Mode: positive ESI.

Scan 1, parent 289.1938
Vs [>60%]: 199.0869, 243.1507 [C15H19N2O+ (C2H6O lost)], 258.1714 | S [25-60%]: 213.1017, 228.1244, 257.1663 [C16H21N2O+ (CH4O lost)], 259.1404 | M [5-25%]: 214.1107, 227.1167 [C14H15N2O+ (C3H10O lost)], 229.1320 [C14H17N2O+ (C3H8O lost)], 231.1486 [C14H19N2O+ (C3H6O lost)], 242.1379, 244.1500, 289.1920 [precursor]
Result: Tentative composition C17H25N2O2+. This scan alone may not settle the call. Estimated probability 0.65. Retention time: 4.5 min.

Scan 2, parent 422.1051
Vs [>60%]: 286.0271 [C15H9ClNO3+] | S [25-60%]: 258.0302 [C14H9ClNO2+] | M [5-25%]: 260.0290, 287.0309, 288.0248 [C11H11ClNO6+], 289.0287, 295.1432, 318.0528 [C16H13ClNO4+], 376.0555 [C18H15ClNO6+ (C2H6O lost)], 419.3683 | W [<5%]: 164.0741, 168.1024 [C9H14NO2+], 259.0320, 320.0481 [C19H11ClNO2+]
Result: [M+H]+ of C20H20ClNO7, probably O-Des[2-aminoethyl]-O-carboxymethyl dehydroamlodipine, CCOC(=O)c1c(COCC(=O)O)nc(C)c(C(=O)OC)c1-c1ccccc1Cl. Likely class: Benzene and substituted derivatives. Estimated probability 0.87. Retention time: 4.5 min.
Candidates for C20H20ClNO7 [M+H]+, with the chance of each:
- O-Des[2-aminoethyl]-O-carboxymethyl dehydroamlodipine, CCOC(=O)c1c(COCC(=O)O)nc(C)c(C(=O)OC)c1-c1ccccc1Cl: 0.87
- not listed: 0.13

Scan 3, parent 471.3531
Vs [>60%]: 273.2208 [C19H29O+], 414.3346 | S [25-60%]: 161.1325 [C12H17+], 175.1452, 201.1625 [C15H21+], 205.1573 [C14H21O+], 385.3098 [C26H41O2+ (C4H6O2 lost)] | M [5-25%]: 149.0952 [C10H13O+], 159.1189, 173.1318 [C13H17+], 177.1620 [C13H21+], 187.1501 [C14H19+], 189.1655 [C14H21+], 255.2112 [C19H27+]
Result: Likely formula C30H46O4 ([M+H]+, ion C30H47O4+). Likely class: Prenol lipids. Estimated probability 0.82. Retention time: 4.5 min.
Candidates, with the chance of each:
- Gypsogenin, CC1(C)CCC2(C(=O)O)CCC3(C)C(=CCC4C5(C)CCC(O)C(C)(C=O)C5CCC43C)C2C1 as [M+H]+: 0.12
- Lantic acid, CC1CCC2(C(=O)O)CCC3(C)C(=CCC4C56CCC(O)(OC5)C(C)(C)C6CCC43C)C2C1C as [M+H]+: 0.11
- euscaphic acid, CC1CCC2(C(=O)O)CCC3(C)C(=CCC4C5(C)CC(O)C(O)C(C)(C)C5CCC43C)C2C1(C)O as [M+H-H2O]+: 0.08
- Lantanolic acid, CC1(C)CCC2(C(=O)O)CCC3(C)C(=CCC4C56CCC(O)(OC5)C(C)(C)C6CCC43C)C2C1 as [M+H]+: 0.05
- not listed: 0.64

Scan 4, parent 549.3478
Vs [>60%]: 300.1808, 424.2588, 549.3421 [precursor] | S [25-60%]: 257.1649 [C16H21N2O+], 299.1746, 425.2634 | M [5-25%]: 245.1675 [C15H21N2O+], 258.1691, 285.1604, 301.1884, 426.2760, 547.3649 | W [<5%]: 286.1631, 423.2599 [C26H35N2O3+]
Result: Tentative composition C32H45N4O4+. Estimated probability 0.62. Retention time: 4.5 min.

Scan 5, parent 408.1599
Vs [>60%]: 263.0814 [C16H11N2O2+] | M [5-25%]: 206.0836, 235.0883 [C15H11N2O+], 264.0851, 281.0930, 291.0770 [C17H11N2O3+], 309.0869 [C17H13N2O4+ (C5H9NO lost)] | W [<5%]: 207.0906, 282.0942, 310.0898, 390.1444
Result: Tentative composition C22H22N3O5+. This scan alone may not settle the call. Estimated probability 0.64. Retention time: 4.5 min.
Candidates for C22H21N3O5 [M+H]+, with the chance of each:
- CC(C)C(NC(=O)c1cc2c([nH]c3ccccc32)c(-c2ccc(CO)o2)n1)C(=O)O (in silico): 0.11
- not listed: 0.89

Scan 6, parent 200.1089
Vs [>60%]: 109.0505 | M [5-25%]: 106.0632 [C7H8N+ (C6H6O lost)], 107.0726, 108.0444 [C6H6NO+ (C7H8 lost)], 110.0561, 185.0815, 200.1067 [precursor] | W [<5%]: 129.0691, 153.0688, 154.0680, 155.0680, 155.0898, 167.0766, 186.0834
Result: [M+H]+ of C13H13NO; a weak lead is 3-(4-methylanilino)phenol, Cc1ccc(Nc2cccc(O)c2)cc1 or something close to it. Likely class: Benzene and substituted derivatives. Estimated probability 0.51. Retention time: 4.5 min.

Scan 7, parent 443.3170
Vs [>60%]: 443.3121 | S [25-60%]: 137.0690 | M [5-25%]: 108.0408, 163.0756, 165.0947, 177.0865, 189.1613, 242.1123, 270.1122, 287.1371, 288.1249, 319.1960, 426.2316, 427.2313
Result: Tentative composition C26H44NaO4+. Another ion of the same compound would help confirm this. Some main peaks are unassigned, so the spectrum may be mixed. Retention time: 4.6 min.

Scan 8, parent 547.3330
Vs [>60%]: 422.2439 | S [25-60%]: 255.1494 [C16H19N2O+], 423.2471 | M [5-25%]: 256.1530, 547.3276 [precursor] | W [<5%]: 271.1432, 362.2225, 424.2499
Result: Likely formula C32H42N4O4 ([M+H]+, ion C32H43N4O4+). Likely class: Tetrapyrroles and derivatives. Estimated probability 0.80. Retention time: 4.6 min.

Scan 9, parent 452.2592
Vs [>60%]: 160.0752 [C10H10NO+] | M [5-25%]: 132.0801 [C9H10N+], 145.0496 [C6H9O4+], 161.0777, 168.1001 [C9H14NO2+], 180.1013 [C10H14NO2+] | W [<5%]: 105.0713, 123.0447, 129.0549, 130.0629, 145.1012, 150.0898, 181.1097, 289.2131
Result: Tentative composition C26H34N3O4+. This scan alone may not settle the call. Estimated probability 0.60. Retention time: 4.7 min.

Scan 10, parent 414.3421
Vs [>60%]: 414.3365 [precursor] | S [25-60%]: 161.1314 [C12H17+], 271.2054 [C19H27O+] | M [5-25%]: 255.2096 [C19H27+], 272.2057, 273.2205 [C19H29O+], 396.3272 [C27H42NO+ (H2O lost)], 397.3297 | W [<5%]: 126.1268 [C8H16N+], 147.1170 [C11H15+], 162.1346, 213.1634 [C16H21+], 253.1942 [C19H25+], 398.3389
Result: [M+H]+ of C27H43NO2; best candidate, uncertain: Solasodine, CC1CCC2(NC1)OC1CC3C4CC=C5CC(O)CCC5(C)C4CCC3(C)C1C2C. Likely class: Steroids and steroid derivatives. Estimated probability 0.59. Retention time: 4.7 min.
Candidates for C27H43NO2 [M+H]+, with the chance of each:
- Solasodine, CC1CCC2(NC1)OC1CC3C4CC=C5CC(O)CCC5(C)C4CCC3(C)C1C2C: 0.59
- CC1CCC2(NC1)OC1CC3C4CCC5CCC=C(O)C5(C)C4CCC3(C)C1C2C: 0.06
- not listed: 0.35

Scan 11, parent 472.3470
Vs [>60%]: 271.2044 [C19H27O+], 412.3208 [C27H42NO2+ (C2H4O2 lost)] | S [25-60%]: 413.3222 | M [5-25%]: 131.0859 [C10H11+], 149.0947 [C10H13O+], 161.0959 [C11H13O+], 161.1300, 163.1090, 189.1260 [C13H17O+], 272.2061, 383.2942 [C26H39O2+ (C3H7NO2 lost)], 394.3080 [C27H40NO+ (C2H6O3 lost)], 395.3008, 454.3304 [C29H44NO3+ (H2O lost)]
Result: Tentative composition C29H46NO4+. This scan alone may not settle the call. Estimated probability 0.80. Retention time: 4.8 min.

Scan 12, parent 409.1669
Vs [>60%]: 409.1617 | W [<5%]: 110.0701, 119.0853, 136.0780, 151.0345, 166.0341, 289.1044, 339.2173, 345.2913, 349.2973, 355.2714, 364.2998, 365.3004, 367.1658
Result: Tentative composition C22H26NaO6+. This scan alone may not settle the call. Retention time: 4.9 min.

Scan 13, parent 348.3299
Vs [>60%]: 256.2647 [C16H34NO+ (C7H8 lost)] | M [5-25%]: 91.0532 [C7H7+], 257.2655, 285.1983, 286.2015 | W [<5%]: 119.0881, 146.0602, 147.0524, 177.0444, 180.1015, 185.0880, 201.0656, 299.1563, 346.2140
Result: Tentative composition C23H42NO+. This scan alone may not settle the call. Estimated probability 0.78. Retention time: 4.9 min.

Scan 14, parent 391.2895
Vs [>60%]: 215.1791 [C16H23+] | S [25-60%]: 201.1627 [C15H21+], 309.2584 [C23H33+ (CH6O4 lost)], 327.2681 [C23H35O+ (CH2O2 + H2O lost)], 355.2631 [C24H35O2+ (2 H2O lost)] | M [5-25%]: 133.1001 [C10H13+], 145.1007 [C11H13+], 147.1164 [C11H15+], 159.1158 [C12H15+], 161.1313 [C12H17+], 187.1470 [C14H19+], 199.1486 [C15H19+], 213.1634 [C16H21+], 216.1821
Result: Likely formula C24H38O4 ([M+H]+, ion C24H39O4+). Likely class: Steroids and steroid derivatives. Estimated probability 0.84. Retention time: 5.0 min.
Candidates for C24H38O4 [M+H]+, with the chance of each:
- 3alpha,12beta-Dihydroxy-5beta-chol-9(11)-en-24-oic Acid, CC(CCC(=O)O)C1CCC2C3CCC4CC(O)CCC4(C)C3=CC(O)C12C: 0.30
- 7beta-Hydroxy-12-oxo-5beta-cholan-24-oic Acid, CC(CCC(=O)O)C1CCC2C3C(O)CC4CCCCC4(C)C3CC(=O)C12C: 0.08
- 3a,7k-chenodeoxy-cholic-acid, CC(CCC(=O)O)C1CCC2C3C(=O)CC4CC(O)CCC4(C)C3CCC12C: 0.05
- CC(CC(O)C(=O)O)C1CCC2C3CCC4CCCCC4(C)C3CC(=O)C12C: 0.04
- not listed: 0.53

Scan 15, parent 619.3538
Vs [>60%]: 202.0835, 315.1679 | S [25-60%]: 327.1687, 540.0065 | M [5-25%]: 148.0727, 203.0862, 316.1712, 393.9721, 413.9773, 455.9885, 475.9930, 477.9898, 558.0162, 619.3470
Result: Tentative composition C33H48N4NaO6+. This scan alone may not settle the call. Estimated probability 0.62. Retention time: 5.0 min.
Candidates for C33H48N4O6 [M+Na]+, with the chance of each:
- Stercobilinogen, CCC1C(=O)NC(Cc2[nH]c(Cc3[nH]c(CC4NC(=O)C(C)C4CC)c(C)c3CCC(=O)O)c(CCC(=O)O)c2C)C1C: 0.37
- not listed: 0.63

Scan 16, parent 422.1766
Vs [>60%]: 263.0809 [C16H11N2O2+] | S [25-60%]: 281.0925 [C16H13N2O3+] | M [5-25%]: 264.0842, 282.0955, 291.0760 [C17H11N2O3+], 309.0878 | W [<5%]: 95.0848, 121.1005, 147.1148 [C11H15+], 161.1325, 186.1029, 206.0837, 235.0734, 383.3334
Result: Likely formula C23H23N3O5 ([M+H]+, ion C23H24N3O5+). Estimated probability 0.87. Retention time: 5.0 min.
Candidates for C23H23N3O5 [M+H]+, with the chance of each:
- CC(C)CC(NC(=O)c1cc2c([nH]c3ccccc32)c(-c2ccc(CO)o2)n1)C(=O)O (in silico): 0.11
- CCC(C)C(NC(=O)c1cc2c([nH]c3ccccc32)c(-c2ccc(CO)o2)n1)C(=O)O (in silico): 0.08
- not listed: 0.81

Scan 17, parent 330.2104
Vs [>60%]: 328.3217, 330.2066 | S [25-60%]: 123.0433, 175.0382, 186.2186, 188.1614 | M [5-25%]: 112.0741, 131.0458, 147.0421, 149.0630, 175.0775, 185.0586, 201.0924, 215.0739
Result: Tentative composition C20H28NO3+. Retention time: 5.1 min.

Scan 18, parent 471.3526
Vs [>60%]: 187.1464 [C14H19+], 189.1625 [C14H21+], 201.1630 [C15H21+], 205.1579 [C14H21O+] | S [25-60%]: 107.0850 [C8H11+], 135.1175 [C10H15+], 145.1025 [C11H13+], 147.1137, 173.1278, 175.1480 [C13H19+], 219.1719 [C15H23O+] | M [5-25%]: 119.0812, 177.1622 [C13H21+], 185.1321 [C14H17+]
Result: Ion formula C30H47O4+; adduct and structure open. Likely class: Prenol lipids. Estimated probability 1.00. Retention time: 5.1 min.
Candidates, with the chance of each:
- euscaphic acid, CC1CCC2(C(=O)O)CCC3(C)C(=CCC4C5(C)CC(O)C(O)C(C)(C)C5CCC43C)C2C1(C)O as [M+H-H2O]+: 0.30
- Goreishic acid I, CC1=C2C3=CCC4C5(C)CC(O)C(O)C(C)(C)C5CCC4(C)C3(C)CCC2(C(=O)O)CCC1C as [M+H]+: 0.04
- 3-Oxopomolic acid, CC1CCC2(C(=O)O)CCC3(C)C(=CCC4C5(C)CCC(=O)C(C)(C)C5CCC43C)C2C1(C)O as [M+H]+: 0.03
- not listed: 0.63

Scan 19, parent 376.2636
Vs [>60%]: 376.2595 [precursor] | S [25-60%]: 209.1288 [C11H17N2O2+], 292.2025, 302.1855 [C17H24N3O2+ (C4H10O lost)] | M [5-25%]: 208.1460, 218.1287 [C12H16N3O+], 275.1761 [C16H23N2O2+], 293.1847 [C16H25N2O3+ (C5H9N lost)], 303.1883, 305.2952, 332.3028 | W [<5%]: 210.1321, 294.1925, 357.2775
Result: [M+H]+ of C21H33N3O3; a weak lead is CC(C)(C)C(=O)Nc1cc(NC(=O)C(C)(C)C)cc(NC(=O)C(C)(C)C)c1 or something close to it. Likely class: Benzene and substituted derivatives. Estimated probability 0.52. Retention time: 5.3 min.
Candidates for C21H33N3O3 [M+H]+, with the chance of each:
- CC(C)(C)C(=O)Nc1cc(NC(=O)C(C)(C)C)cc(NC(=O)C(C)(C)C)c1: 0.40
- not listed: 0.60

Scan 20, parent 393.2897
Vs [>60%]: 376.2589 [C21H34N3O3+ (NH3 lost)] | M [5-25%]: 209.1283 [C11H17N2O2+], 292.1996 [C16H26N3O2+], 293.1873 [C16H25N2O3+], 302.1841, 377.2653 | W [<5%]: 208.1403, 218.1289, 219.1262, 275.1742 [C16H23N2O2+], 292.1611, 294.1867, 358.2485, 378.2601
Result: [M+NH4]+ of C21H33N3O3; a weak lead is CC(C)(C)C(=O)Nc1cc(NC(=O)C(C)(C)C)cc(NC(=O)C(C)(C)C)c1 or something close to it. Likely class: Benzene and substituted derivatives. Estimated probability 0.52. Retention time: 5.3 min.
Candidates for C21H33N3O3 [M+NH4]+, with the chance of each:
- CC(C)(C)C(=O)Nc1cc(NC(=O)C(C)(C)C)cc(NC(=O)C(C)(C)C)c1: 0.39
- N-[3,5-bis(2-methylbutanoylamino)phenyl]-2-methylbutanamide, CCC(C)C(=O)Nc1cc(NC(=O)C(C)CC)cc(NC(=O)C(C)CC)c1: 0.05
- not listed: 0.56

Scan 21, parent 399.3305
Vs [>60%]: 81.0695 [C6H9+], 95.0829, 109.0980, 133.1005 [C10H13+], 135.1154 [C10H15+], 157.1004 [C12H13+] | S [25-60%]: 115.9623, 145.0997 [C11H13+], 147.1140, 161.1322 [C12H17+], 173.1294, 229.1962 [C17H25+], 233.1856, 255.2041
Result: Tentative composition C27H43O2+. Estimated probability 0.66. Retention time: 5.3 min.
Candidates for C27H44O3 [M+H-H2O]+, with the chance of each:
- Secalciferol, C=C1CCC(O)CC1=CC=C1CCCC2(C)C1CCC2C(C)CCC(O)C(C)(C)O: 0.22
- Calcitriol, C=C1C(=CC=C2CCCC3(C)C2CCC3C(C)CCCC(C)(C)O)CC(O)CC1O: 0.07
- Tacalcitol, C=C1C(=CC=C2CCCC3(C)C2CCC3C(C)CCC(O)C(C)C)CC(O)CC1O: 0.04
- not listed: 0.67

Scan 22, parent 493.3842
Vs [>60%]: 475.3694 [C32H47N2O+ (H2O lost)], 493.3781 [precursor] | S [25-60%]: 457.3575 [C32H45N2+ (2 H2O lost)], 476.3711 | M [5-25%]: 149.0973 [C10H13O+], 165.0933, 173.1080 [C11H13N2+], 189.1302, 458.3625, 477.3745 | W [<5%]: 135.1199, 160.0994, 187.1449, 459.3691
Result: Tentative composition C32H49N2O2+. This scan alone may not settle the call. Estimated probability 0.72. Retention time: 5.5 min.

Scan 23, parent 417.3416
Vs [>60%]: 147.1145, 215.1798 [C16H23+], 381.3170 [C27H41O+ (2 H2O lost)] | S [25-60%]: 109.1003 [C8H13+], 159.1160 [C12H15+], 161.1327 [C12H17+], 173.1324 [C13H17+], 187.1463 [C14H19+], 199.1442, 213.1636 [C16H21+], 253.1943, 255.2118 [C19H27+], 273.2227 [C19H29O+], 415.3212
Result: Likely 5beta-cholestane-3alpha,7alpha,12alpha,24,26-pentol, CC(CO)C(O)CCC(C)C1CCC2C3C(O)CC4CC(O)CCC4(C)C3CC(O)C12C or a close isomer (C27H48O5, [M+H-2H2O]+). Likely class: Steroids and steroid derivatives. Estimated probability 0.72. Retention time: 5.6 min.

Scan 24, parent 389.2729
Vs [>60%]: 147.1158 [C11H15+], 325.2521 [C23H33O+ (CH2O2 + H2O lost)] | S [25-60%]: 145.1007 [C11H13+], 199.1479 [C15H19+], 213.1636 [C16H21+], 307.2413 [C23H31+ (CH6O4 lost)], 353.2469 [C24H33O2+ (2 H2O lost)] | M [5-25%]: 133.0995 [C10H13+], 159.1160 [C12H15+], 161.1312 [C12H17+], 197.1321 [C15H17+], 211.1474 [C16H19+], 326.2552, 335.2366 [C24H31O+ (3 H2O lost)]
Result: [M+H]+ of C24H36O4; a weak lead is 3,12-Diketocholanic acid, CC(CCC(=O)O)C1CCC2C3CCC4CC(=O)CCC4(C)C3CC(=O)C12C or something close to it. Likely class: Steroids and steroid derivatives. Estimated probability 0.52. Retention time: 5.6 min.
Candidates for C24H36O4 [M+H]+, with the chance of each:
- 3,12-Diketocholanic acid, CC(CCC(=O)O)C1CCC2C3CCC4CC(=O)CCC4(C)C3CC(=O)C12C: 0.41
- 7,12-Dioxo-5beta-cholan-24-oic acid, CC(CCC(=O)O)C1CCC2C3C(=O)CC4CCCCC4(C)C3CC(=O)C12C: 0.03
- not listed: 0.56

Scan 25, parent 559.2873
Vs [>60%]: 298.1432 [C18H20NO3+], 474.1895 [C28H28NO6+ (C5H11N lost)], 500.3690 | S [25-60%]: 112.0746 [C6H10NO+], 192.1012 [C11H14NO2+], 201.0548 [C12H9O3+], 213.0523, 273.2210 [C19H29O+], 324.1556, 326.1393 [C19H20NO4+], 361.1058 [C22H17O5+], 412.3235, 446.1960 [C27H28NO5+], 501.3752
Result: Tentative composition C33H39N2O6+. Estimated probability 0.67. Retention time: 5.6 min.
Candidates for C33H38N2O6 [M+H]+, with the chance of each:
- O=C(C1C=CC(c2ccc3c(c2)OCO3)C(C(=O)N2CCCCC2)C1Cc1ccc2c(c1)OCO2)N1CCCCC1 (in silico): 0.07
- O=C(C1C=CC(c2ccc3c(c2)OCO3)C(Cc2ccc3c(c2)OCO3)C1C(=O)N1CCCCC1)N1CCCCC1 (in silico): 0.03
- not listed: 0.90

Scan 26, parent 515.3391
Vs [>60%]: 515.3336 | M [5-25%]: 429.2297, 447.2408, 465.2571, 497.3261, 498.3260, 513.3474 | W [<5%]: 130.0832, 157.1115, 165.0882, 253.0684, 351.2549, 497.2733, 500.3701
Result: Tentative composition C29H48NaO6+. This scan alone may not settle the call. Retention time: 5.7 min.

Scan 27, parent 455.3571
Vs [>60%]: 165.0903 [C10H13O2+], 187.1467 [C14H19+], 189.1633 [C14H21+] | S [25-60%]: 95.0838 [C7H11+], 107.0839 [C8H11+], 133.1002 [C10H13+], 145.1032, 147.1149 [C11H15+], 159.1160 [C12H15+], 161.1349, 173.1311 [C13H17+], 201.1634 [C15H21+], 203.1767, 215.1432 [C15H19O+]
Result: Tentative composition C30H47O3+. Estimated probability 0.54. Retention time: 5.7 min.

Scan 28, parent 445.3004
Vs [>60%]: 409.2733 [C27H37O3+ (2 H2O lost)], 427.2840 [C27H39O4+ (H2O lost)] | S [25-60%]: 165.1266 [C11H17O+], 173.0946 [C12H13O+], 227.1433 [C16H19O+], 245.1539 [C16H21O2+], 265.1594, 283.1696 [C19H23O2+], 285.2432 [C17H33O3+], 301.1791 [C19H25O3+], 331.2267 [C21H31O3+], 391.2614 [C27H35O2+ (3 H2O lost)], 405.1986, 428.2886
Result: Likely formula C27H40O5 ([M+H]+, ion C27H41O5+). Estimated probability 0.89. Retention time: 5.7 min.
Candidates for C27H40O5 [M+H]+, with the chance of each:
- CC1CCC2(OC1)OC1CC3C4=C(CC(=O)C3(C)C1C2C)C1(C)CC(O)C(O)CC1CC4: 0.11
- not listed: 0.89

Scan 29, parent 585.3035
Vs [>60%]: 215.0680 | S [25-60%]: 112.0747 [C6H10NO+], 169.0608 [C7H9N2O3+], 201.0544 [C12H9O3+], 286.1448 [C17H20NO3+], 300.1599 [C18H22NO3+], 558.0105 | M [5-25%]: 135.0424 [C8H7O2+], 159.0439 [C10H7O2+], 197.0602 [C13H9O2+], 216.0736, 217.0762 [C15H9N2+], 248.1241, 287.1432 [C21H19O+]
Result: Likely formula C35H40N2O6 ([M+H]+, ion C35H41N2O6+). Estimated probability 0.84. Retention time: 5.9 min.

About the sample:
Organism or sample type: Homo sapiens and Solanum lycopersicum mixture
MS platform: maXis
Material: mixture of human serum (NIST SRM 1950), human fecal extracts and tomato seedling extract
Serum percent: 0
Extract: 70/30 methanol/water, SPE Oasis HLB
Data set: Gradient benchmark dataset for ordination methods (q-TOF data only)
